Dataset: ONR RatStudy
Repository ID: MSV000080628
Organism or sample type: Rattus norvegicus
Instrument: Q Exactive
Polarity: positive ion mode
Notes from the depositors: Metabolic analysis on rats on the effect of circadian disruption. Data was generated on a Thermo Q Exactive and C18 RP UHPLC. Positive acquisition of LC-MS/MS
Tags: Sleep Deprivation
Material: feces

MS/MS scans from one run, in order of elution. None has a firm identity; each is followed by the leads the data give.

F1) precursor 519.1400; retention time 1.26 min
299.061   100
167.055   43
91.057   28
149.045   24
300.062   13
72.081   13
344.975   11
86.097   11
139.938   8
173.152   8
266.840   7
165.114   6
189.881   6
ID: Reads as siloxane background ion. Estimated probability 0.95.

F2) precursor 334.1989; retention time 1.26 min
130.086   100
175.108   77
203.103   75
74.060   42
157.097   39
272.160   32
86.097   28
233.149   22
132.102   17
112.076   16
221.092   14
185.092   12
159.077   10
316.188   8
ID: Tentative composition C14H28N3O6+. A better scan would help confirm this. Estimated probability 0.57.
Structure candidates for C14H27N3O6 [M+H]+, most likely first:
- Thr-Thr-Leu, CC(C)CC(NC(=O)C(NC(=O)C(N)C(C)O)C(C)O)C(=O)O, p=0.10
- Thr-Thr-Ile, CCC(C)C(NC(=O)C(NC(=O)C(N)C(C)O)C(C)O)C(=O)O, p=0.04
- other, p=0.86
Peak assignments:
- 74.060 C3H8NO+
- 86.097 C5H12N+
- 112.076 C6H10NO+
- 130.086 C6H12NO2+
- 132.102 C6H14NO2+
- 157.097 C7H13N2O2+
- 159.077 C6H11N2O3+
- 175.108 C7H15N2O3+
- 185.092 C8H13N2O3+
- 203.103 C8H15N2O4+
- 221.092 C11H13N2O3+
- 233.149 C10H21N2O4+
- 272.160 C12H22N3O4+ (C2H6O2 lost)
- 316.188 C14H26N3O5+ (H2O lost)

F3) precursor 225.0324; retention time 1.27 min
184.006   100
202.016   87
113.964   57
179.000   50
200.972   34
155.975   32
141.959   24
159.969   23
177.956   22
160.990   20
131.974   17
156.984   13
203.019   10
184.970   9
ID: Reads as iron adduct ion (FeC8H13N2O2+). A better scan would help confirm this. Estimated probability 0.84.

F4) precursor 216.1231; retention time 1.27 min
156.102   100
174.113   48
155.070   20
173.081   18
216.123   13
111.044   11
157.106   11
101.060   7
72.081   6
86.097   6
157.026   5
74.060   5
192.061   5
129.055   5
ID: C10H18NO4+; most likely C10H17NO4 as [M+H]+. No structure assigned. Estimated probability 0.87.
Peak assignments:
- 72.081 C4H10N+
- 74.060 C3H8NO+
- 86.097 C5H12N+
- 101.060 C5H9O2+
- 111.044 C6H7O2+
- 129.055 C6H9O3+ (C4H9NO lost)
- 155.070 C8H11O3+ (C2H7NO lost)
- 156.102 C8H14NO2+ (C2H4O2 lost)
- 173.081 C8H13O4+ (C2H5N lost)
- 174.113 C8H16NO3+ (C2H2O lost)
- 216.123 C10H18NO4+ precursor

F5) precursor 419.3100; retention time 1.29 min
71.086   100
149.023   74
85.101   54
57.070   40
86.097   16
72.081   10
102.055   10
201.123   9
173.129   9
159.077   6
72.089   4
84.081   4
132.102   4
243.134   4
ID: Low-mass fragments fit 102.055 C4H8NO2+, 86.097 C5H12N+, 85.101 C6H13+, 72.081 C4H10N+, 71.086 C5H11+, 57.070 C4H9+. Possible markers: 86.097 (leucine or isoleucine immonium).

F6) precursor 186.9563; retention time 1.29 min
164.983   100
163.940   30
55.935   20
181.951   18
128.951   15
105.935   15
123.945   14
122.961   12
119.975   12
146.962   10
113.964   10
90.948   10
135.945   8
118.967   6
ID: Reads as inorganic or metal-containing ion. Estimated probability 0.80.

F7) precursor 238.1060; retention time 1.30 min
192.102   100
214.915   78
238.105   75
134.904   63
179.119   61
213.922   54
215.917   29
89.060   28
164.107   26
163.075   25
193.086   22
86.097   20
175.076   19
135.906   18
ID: Tentative composition C10H17NNaO4+. This ion alone may not settle the call.

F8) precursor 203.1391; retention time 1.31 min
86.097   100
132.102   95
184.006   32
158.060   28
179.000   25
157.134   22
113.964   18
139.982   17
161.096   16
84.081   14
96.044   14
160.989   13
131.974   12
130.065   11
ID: C9H19N2O3+; most likely C9H18N2O3 as [M+H]+. No structure assigned. Likely class: Carboxylic acids and derivatives. Estimated probability 0.86.
Structure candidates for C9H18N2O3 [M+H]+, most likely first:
- Ala-Ile, CCC(C)C(NC(=O)C(C)N)C(=O)O, p=0.21
- Ala-Leu, CC(C)CC(NC(=O)C(C)N)C(=O)O, p=0.14
- other, p=0.65
Peak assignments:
- 84.081 C5H10N+
- 86.097 C5H12N+
- 96.044 C5H6NO+
- 132.102 C6H14NO2+ (C3H5NO lost)
- 157.134 C8H17N2O+ (CH2O2 lost)

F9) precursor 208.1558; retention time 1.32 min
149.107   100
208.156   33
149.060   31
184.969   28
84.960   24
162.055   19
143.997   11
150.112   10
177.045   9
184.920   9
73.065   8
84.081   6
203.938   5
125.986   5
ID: Tentative composition C10H18N5+. The call may need more than this one scan.

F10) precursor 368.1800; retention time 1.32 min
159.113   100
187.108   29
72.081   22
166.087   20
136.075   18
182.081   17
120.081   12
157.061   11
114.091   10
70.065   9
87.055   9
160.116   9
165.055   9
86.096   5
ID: Tentatively Ser-Val-Tyr, CC(C)C(NC(=O)C(N)CO)C(=O)NC(Cc1ccc(O)cc1)C(=O)O or a related isomer (C17H25N3O6, [M+H]+). Estimated probability 0.52.
Structure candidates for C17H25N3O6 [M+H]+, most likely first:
- Ser-Val-Tyr, CC(C)C(NC(=O)C(N)CO)C(=O)NC(Cc1ccc(O)cc1)C(=O)O, p=0.28
- Val-Ser-Tyr, CC(C)C(N)C(=O)NC(CO)C(=O)NC(Cc1ccc(O)cc1)C(=O)O, p=0.05
- other, p=0.67
Peak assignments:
- 70.065 C4H8N+
- 72.081 C4H10N+
- 86.096 C5H12N+
- 87.055 C3H7N2O+
- 114.091 C6H12NO+
- 120.081 C8H10N+
- 136.075 C8H10NO+
- 157.061 C6H9N2O3+
- 159.113 C7H15N2O2+
- 165.055 C9H9O3+
- 166.087 C9H12NO2+
- 182.081 C9H12NO3+
- 187.108 C8H15N2O3+

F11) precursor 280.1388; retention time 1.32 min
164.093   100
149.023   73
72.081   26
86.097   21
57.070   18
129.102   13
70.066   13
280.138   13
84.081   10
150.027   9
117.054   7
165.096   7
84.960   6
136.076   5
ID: Tentatively N6-Ethyl-deoxyadenosine, CCNc1ncnc2c1ncn2C1CC(O)C(CO)O1 (C12H17N5O3, [M+H]+). Likely class: Purine nucleosides. Estimated probability 0.64.
Structure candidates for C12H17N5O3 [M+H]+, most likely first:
- N6-Ethyl-deoxyadenosine, CCNc1ncnc2c1ncn2C1CC(O)C(CO)O1, p=0.64
- CN(C)c1ncnc2c1ncn2C1CC(O)C(CO)O1, p=0.08
- other, p=0.28
Peak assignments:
- 57.070 C4H9+
- 70.066 C4H8N+
- 72.081 C4H10N+
- 84.081 C5H10N+
- 86.097 C5H12N+
- 117.054 C5H9O3+
- 129.102 C6H13N2O+
- 136.076 C8H10NO+
- 149.023 C8H5O3+
- 164.093 C7H10N5+
- 280.138 C12H18N5O3+ precursor

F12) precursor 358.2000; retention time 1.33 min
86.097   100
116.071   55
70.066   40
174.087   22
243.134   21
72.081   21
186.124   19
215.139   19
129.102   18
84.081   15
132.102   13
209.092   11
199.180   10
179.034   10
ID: Tentatively Ile-Glu-Pro, CCC(C)C(N)C(=O)NC(CCC(=O)O)C(=O)N1CCCC1C(=O)O or a related isomer (C16H27N3O6, [M+H]+). Likely class: Carboxylic acids and derivatives. Estimated probability 0.52.
Structure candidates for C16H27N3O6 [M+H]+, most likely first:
- Ile-Glu-Pro, CCC(C)C(N)C(=O)NC(CCC(=O)O)C(=O)N1CCCC1C(=O)O, p=0.26
- Leu-Glu-Pro, CC(C)CC(N)C(=O)NC(CCC(=O)O)C(=O)N1CCCC1C(=O)O, p=0.08
- other, p=0.66
Peak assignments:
- 70.066 C4H8N+
- 72.081 C4H10N+
- 84.081 C5H10N+
- 86.097 C5H12N+
- 116.071 C5H10NO2+
- 129.102 C6H13N2O+
- 132.102 C6H14NO2+
- 174.087 C6H12N3O3+
- 179.034 C9H7O4+
- 186.124 C8H16N3O2+
- 199.180 C11H23N2O+
- 209.092 C10H13N2O3+
- 215.139 C10H19N2O3+
- 243.134 C11H19N2O4+

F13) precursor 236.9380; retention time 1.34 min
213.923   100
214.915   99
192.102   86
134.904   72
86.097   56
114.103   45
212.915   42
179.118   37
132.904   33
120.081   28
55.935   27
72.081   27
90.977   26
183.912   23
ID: Reads as iron adduct ion (FeC4H7NO5S+). Estimated probability 0.80.

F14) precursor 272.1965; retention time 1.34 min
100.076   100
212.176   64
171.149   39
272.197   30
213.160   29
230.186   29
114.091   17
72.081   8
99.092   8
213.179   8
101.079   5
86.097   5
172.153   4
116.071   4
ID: Tentatively N-[4-[3-acetamidopropyl(acetyl)amino]butyl]acetamide, CC(=O)NCCCCN(CCCNC(C)=O)C(C)=O (C13H25N3O3, [M+H]+). Likely class: Carboxylic acids and derivatives. Estimated probability 0.56.
Structure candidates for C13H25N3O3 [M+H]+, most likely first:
- N-[4-[3-acetamidopropyl(acetyl)amino]butyl]acetamide, CC(=O)NCCCCN(CCCNC(C)=O)C(C)=O, p=0.56
- other, p=0.44
Peak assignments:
- 72.081 C4H10N+
- 86.097 C5H12N+
- 99.092 C5H11N2+
- 100.076 C5H10NO+
- 114.091 C6H12NO+
- 116.071 C5H10NO2+
- 171.149 C9H19N2O+
- 212.176 C11H22N3O+ (C2H4O2 lost)
- 213.160 C11H21N2O2+ (C2H5NO lost)
- 230.186 C11H24N3O2+ (C2H2O lost)
- 272.197 C13H26N3O3+ precursor

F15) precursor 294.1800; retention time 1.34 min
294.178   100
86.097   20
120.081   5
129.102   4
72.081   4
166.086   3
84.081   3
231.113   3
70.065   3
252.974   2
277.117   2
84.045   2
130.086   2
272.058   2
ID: Low-mass fragments fit 120.081 C8H10N+, 86.097 C5H12N+, 84.081 C5H10N+, 84.045 C4H6NO+, 72.081 C4H10N+, 70.065 C4H8N+. Possible markers: 120.081 (phenylalanine immonium), 86.097 (leucine or isoleucine immonium), 84.081 (lysine or pipecolate immonium).

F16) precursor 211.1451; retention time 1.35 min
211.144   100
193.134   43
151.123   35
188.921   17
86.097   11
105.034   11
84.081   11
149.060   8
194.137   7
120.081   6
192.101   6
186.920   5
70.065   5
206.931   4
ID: Tentative composition C11H19N2O2+. Estimated probability 0.55.
Peak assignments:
- 70.065 C4H8N+
- 84.081 C5H10N+
- 86.097 C5H12N+
- 105.034 C7H5O+
- 120.081 C8H10N+ (C3H9NO2 lost)
- 151.123 C9H15N2+ (C2H4O2 lost)
- 193.134 C11H17N2O+ (H2O lost)
- 211.144 C11H19N2O2+ precursor

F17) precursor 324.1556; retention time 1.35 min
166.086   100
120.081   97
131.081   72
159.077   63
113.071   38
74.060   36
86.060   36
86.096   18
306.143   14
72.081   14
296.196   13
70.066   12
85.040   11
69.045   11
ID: Tentatively Gly-Thr-Phe, CC(O)C(NC(=O)CN)C(=O)NC(Cc1ccccc1)C(=O)O or a related isomer (C15H21N3O5, [M+H]+). Likely class: Carboxylic acids and derivatives. Estimated probability 0.62.
Structure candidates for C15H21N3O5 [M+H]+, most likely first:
- Gly-Thr-Phe, CC(O)C(NC(=O)CN)C(=O)NC(Cc1ccccc1)C(=O)O, p=0.62
- Thr-Gly-Phe, CC(O)C(N)C(=O)NCC(=O)NC(Cc1ccccc1)C(=O)O, p=0.05
- other, p=0.33
Peak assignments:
- 69.045 C3H5N2+
- 70.066 C4H8N+
- 72.081 C4H10N+
- 74.060 C3H8NO+
- 85.040 C3H5N2O+
- 86.060 C4H8NO+
- 86.096 C5H12N+
- 113.071 C5H9N2O+
- 120.081 C8H10N+
- 131.081 C5H11N2O2+
- 159.077 C6H11N2O3+
- 166.086 C9H12NO2+
- 306.143 C15H20N3O4+ (H2O lost)

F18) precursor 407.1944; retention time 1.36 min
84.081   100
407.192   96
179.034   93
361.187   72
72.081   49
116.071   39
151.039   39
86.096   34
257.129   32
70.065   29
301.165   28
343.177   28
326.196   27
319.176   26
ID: Mass differences fit CH2O2 + H2O to 343.177. Low-mass fragments fit 116.071 C5H10NO2+, 86.096 C5H12N+, 84.081 C5H10N+, 72.081 C4H10N+, 70.065 C4H8N+. Possible markers: 86.096 (leucine or isoleucine immonium), 84.081 (lysine or pipecolate immonium), 70.065 (proline immonium). Ranked ion formulas (unconfirmed): C19H27N4O6+, score 0.09.

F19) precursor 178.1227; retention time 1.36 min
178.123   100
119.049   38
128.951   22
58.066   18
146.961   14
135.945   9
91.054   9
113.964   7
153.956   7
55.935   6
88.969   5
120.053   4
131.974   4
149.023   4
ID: Tentatively trimethyl(phenacyl)azanium, C[N+](C)(C)CC(=O)c1ccccc1 or a related isomer (C11H16NO, [M]+).

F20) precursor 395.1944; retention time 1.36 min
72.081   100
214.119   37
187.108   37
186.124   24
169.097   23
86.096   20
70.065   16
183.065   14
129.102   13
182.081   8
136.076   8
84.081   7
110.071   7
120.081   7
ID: Tentatively Asn-Val-Tyr, CC(C)C(NC(=O)C(N)CC(N)=O)C(=O)NC(Cc1ccc(O)cc1)C(=O)O or a related isomer (C18H26N4O6, [M+H]+). Estimated probability 0.50.
Structure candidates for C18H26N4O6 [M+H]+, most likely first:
- Asn-Val-Tyr, CC(C)C(NC(=O)C(N)CC(N)=O)C(=O)NC(Cc1ccc(O)cc1)C(=O)O, p=0.50
- Val-Asn-Tyr, CC(C)C(N)C(=O)NC(CC(N)=O)C(=O)NC(Cc1ccc(O)cc1)C(=O)O, p=0.04
- other, p=0.46
Peak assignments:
- 70.065 C4H8N+
- 72.081 C4H10N+
- 84.081 C5H10N+
- 86.096 C5H12N+
- 110.071 C5H8N3+
- 120.081 C8H10N+
- 129.102 C6H13N2O+
- 136.076 C8H10NO+
- 169.097 C8H13N2O2+
- 182.081 C9H12NO3+
- 183.065 C9H11O4+
- 186.124 C8H16N3O2+
- 187.108 C8H15N2O3+
- 214.119 C9H16N3O3+

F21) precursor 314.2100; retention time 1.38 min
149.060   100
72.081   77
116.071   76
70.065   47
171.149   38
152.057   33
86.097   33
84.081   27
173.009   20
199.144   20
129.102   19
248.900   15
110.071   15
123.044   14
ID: C15H28N3O4+; most likely C15H27N3O4 as [M+H]+. No structure assigned. Estimated probability 0.72.
Peak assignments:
- 70.065 C4H8N+
- 72.081 C4H10N+
- 84.081 C5H10N+
- 86.097 C5H12N+
- 110.071 C5H8N3+
- 116.071 C5H10NO2+
- 123.044 C7H7O2+
- 129.102 C6H13N2O+
- 149.060 C9H9O2+
- 171.149 C9H19N2O+
- 199.144 C10H19N2O2+

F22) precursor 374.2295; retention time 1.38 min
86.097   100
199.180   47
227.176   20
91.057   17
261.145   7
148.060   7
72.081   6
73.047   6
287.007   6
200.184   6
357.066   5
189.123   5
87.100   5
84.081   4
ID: Tentatively Ile-Ile-Glu, CCC(C)C(N)C(=O)NC(C(=O)NC(CCC(=O)O)C(=O)O)C(C)CC or a related isomer (C17H31N3O6, [M+H]+). Estimated probability 0.51.
Structure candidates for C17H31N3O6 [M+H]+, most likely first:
- Ile-Ile-Glu, CCC(C)C(N)C(=O)NC(C(=O)NC(CCC(=O)O)C(=O)O)C(C)CC, p=0.16
- Leu-Leu-Glu, CC(C)CC(N)C(=O)NC(CC(C)C)C(=O)NC(CCC(=O)O)C(=O)O, p=0.10
- Ile-Leu-Glu, CCC(C)C(N)C(=O)NC(CC(C)C)C(=O)NC(CCC(=O)O)C(=O)O, p=0.07
- Leu-Ile-Glu, CCC(C)C(NC(=O)C(N)CC(C)C)C(=O)NC(CCC(=O)O)C(=O)O, p=0.05
- other, p=0.62
Peak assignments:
- 72.081 C4H10N+
- 84.081 C5H10N+
- 86.097 C5H12N+
- 148.060 C5H10NO4+
- 189.123 C8H17N2O3+
- 199.180 C11H23N2O+
- 227.176 C12H23N2O2+
- 261.145 C11H21N2O5+

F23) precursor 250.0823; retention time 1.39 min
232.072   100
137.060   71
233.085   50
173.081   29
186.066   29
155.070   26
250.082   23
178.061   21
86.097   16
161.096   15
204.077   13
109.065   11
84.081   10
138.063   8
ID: C11H12N3O4+; most likely C11H11N3O4 as [M+H]+. No structure assigned. Estimated probability 0.71.
Peak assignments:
- 109.065 C7H9O+
- 137.060 C8H9O2+
- 155.070 C8H11O3+ (C3HN3O lost)
- 178.061 C8H8N3O2+ (C3H4O2 lost)
- 186.066 C10H8N3O+ (CH2O2 + H2O lost)
- 204.077 C10H10N3O2+ (CH2O2 lost)
- 232.072 C11H10N3O3+ (H2O lost)
- 250.082 C11H12N3O4+ precursor

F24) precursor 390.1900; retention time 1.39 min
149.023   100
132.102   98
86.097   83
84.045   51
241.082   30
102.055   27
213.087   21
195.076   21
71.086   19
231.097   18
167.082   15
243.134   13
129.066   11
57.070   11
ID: Tentatively Glu-Glu-Leu, CC(C)CC(NC(=O)C(CCC(=O)O)NC(=O)C(N)CCC(=O)O)C(=O)O or a related isomer (C16H27N3O8, [M+H]+). Estimated probability 0.52.
Structure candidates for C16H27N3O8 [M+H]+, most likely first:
- Glu-Glu-Leu, CC(C)CC(NC(=O)C(CCC(=O)O)NC(=O)C(N)CCC(=O)O)C(=O)O, p=0.34
- Glu-Glu-Ile, CCC(C)C(NC(=O)C(CCC(=O)O)NC(=O)C(N)CCC(=O)O)C(=O)O, p=0.10
- other, p=0.56
Peak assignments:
- 57.070 C4H9+
- 71.086 C5H11+
- 84.045 C4H6NO+
- 86.097 C5H12N+
- 102.055 C4H8NO2+
- 129.066 C5H9N2O2+
- 132.102 C6H14NO2+
- 149.023 C8H5O3+
- 167.082 C8H11N2O2+
- 195.076 C9H11N2O3+
- 213.087 C9H13N2O4+
- 231.097 C9H15N2O5+
- 241.082 C10H13N2O5+
- 243.134 C11H19N2O4+

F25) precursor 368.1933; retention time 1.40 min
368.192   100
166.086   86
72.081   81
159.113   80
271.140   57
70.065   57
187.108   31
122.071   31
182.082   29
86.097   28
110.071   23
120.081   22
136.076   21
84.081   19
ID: Tentative composition C16H26N5O5+. This ion alone may not settle the call. Estimated probability 0.65.
Peak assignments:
- 70.065 C4H8N+
- 72.081 C4H10N+
- 84.081 C5H10N+
- 86.097 C5H12N+
- 110.071 C5H8N3+
- 120.081 C8H10N+
- 122.071 C6H8N3+
- 136.076 C8H10NO+
- 159.113 C7H15N2O2+
- 166.086 C9H12NO2+
- 182.082 C9H12NO3+
- 187.108 C8H15N2O3+
- 271.140 C11H19N4O4+ (C5H7NO lost)
- 368.192 C16H26N5O5+ precursor

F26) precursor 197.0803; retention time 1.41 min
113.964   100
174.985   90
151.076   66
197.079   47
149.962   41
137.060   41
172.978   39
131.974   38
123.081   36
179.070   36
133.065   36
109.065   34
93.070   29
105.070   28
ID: Mass differences fit H2O to 179.070, CH2O2 to 151.076, C2H4O2 to 137.060, C2H2O3 to 123.081. Low-mass fragments fit 105.070 C8H9+, 93.070 C7H9+.

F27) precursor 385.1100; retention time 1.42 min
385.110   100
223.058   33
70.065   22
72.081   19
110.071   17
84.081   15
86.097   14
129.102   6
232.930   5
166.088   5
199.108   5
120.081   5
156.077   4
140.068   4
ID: Mass differences fit C6H10O5 to 223.058. Low-mass fragments fit 120.081 C8H10N+, 86.097 C5H12N+, 84.081 C5H10N+, 72.081 C4H10N+, 70.065 C4H8N+. Possible markers: 86.097 (leucine or isoleucine immonium), 84.081 (lysine or pipecolate immonium), 70.065 (proline immonium).

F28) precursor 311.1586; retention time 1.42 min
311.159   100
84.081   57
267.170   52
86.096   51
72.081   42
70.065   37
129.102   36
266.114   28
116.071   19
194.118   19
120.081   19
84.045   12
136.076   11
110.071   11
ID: Tentative composition C15H23N2O5+. The call may need more than this one scan. Estimated probability 0.60.
Peak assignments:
- 70.065 C4H8N+
- 72.081 C4H10N+
- 84.045 C4H6NO+
- 84.081 C5H10N+
- 86.096 C5H12N+
- 116.071 C5H10NO2+
- 120.081 C8H10N+
- 129.102 C6H13N2O+
- 136.076 C8H10NO+
- 194.118 C11H16NO2+
- 266.114 C14H18O5+•
- 267.170 C14H23N2O3+ (CO2 lost)
- 311.159 C15H23N2O5+ precursor

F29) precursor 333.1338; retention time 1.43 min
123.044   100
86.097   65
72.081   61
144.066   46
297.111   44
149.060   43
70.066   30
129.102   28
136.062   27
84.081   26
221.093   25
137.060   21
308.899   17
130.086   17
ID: Mass differences fit 2 H2O to 297.111. Low-mass fragments fit 144.066 C6H10NO3+, 86.097 C5H12N+, 84.081 C5H10N+, 72.081 C4H10N+, 70.066 C4H8N+. Possible markers: 86.097 (leucine or isoleucine immonium), 84.081 (lysine or pipecolate immonium), 70.066 (proline immonium). Ranked ion formulas (unconfirmed): C10H27N2O6P2+, score 0.09.
